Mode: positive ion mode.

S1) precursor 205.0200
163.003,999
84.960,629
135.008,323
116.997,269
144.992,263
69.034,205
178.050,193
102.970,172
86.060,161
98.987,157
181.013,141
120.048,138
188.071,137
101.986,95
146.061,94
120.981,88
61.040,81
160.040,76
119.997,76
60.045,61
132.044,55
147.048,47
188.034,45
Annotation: Likely calcium adduct ion: CaC6H13O3S+. (p = 0.63). Retention 1.4 min.

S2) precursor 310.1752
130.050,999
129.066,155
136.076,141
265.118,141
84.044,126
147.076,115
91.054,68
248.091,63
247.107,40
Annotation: Ion formula probably C15H24N3O4+. (p = 0.89). Retention 1.4 min.
Fragment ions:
- 84.044 = C4H6NO+
- 91.054 = C7H7+
- 129.066 = C5H9N2O2+
- 130.050 = C5H8NO3+
- 136.076 = C8H10NO+
- 147.076 = C5H11N2O3+
- 247.107 = C13H15N2O3+ (loss of C2H9NO)
- 265.118 = C13H17N2O4+ (loss of C2H7N)

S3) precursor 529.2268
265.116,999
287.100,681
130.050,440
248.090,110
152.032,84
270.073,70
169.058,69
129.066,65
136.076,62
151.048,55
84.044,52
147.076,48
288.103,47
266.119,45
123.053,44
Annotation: Ion formula probably C26H33N4O8+. (p = 0.80). Retention 1.4 min.
Fragment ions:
- 84.044 = C4H6NO+
- 129.066 = C5H9N2O2+
- 130.050 = C5H8NO3+
- 136.076 = C8H10NO+
- 147.076 = C5H11N2O3+

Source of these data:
Source: Homo sapiens
Acquired on: Q Exactive
Preparation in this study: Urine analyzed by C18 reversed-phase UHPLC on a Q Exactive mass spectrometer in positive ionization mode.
Sample metadata: method: C18 RP-UHPLC positive mode, Q Exactive; material: urine; clinical group: healthy
Title: SEED Grants - - Urine
Keywords: GNPS, Urine, SEED Grants, Metabolomics
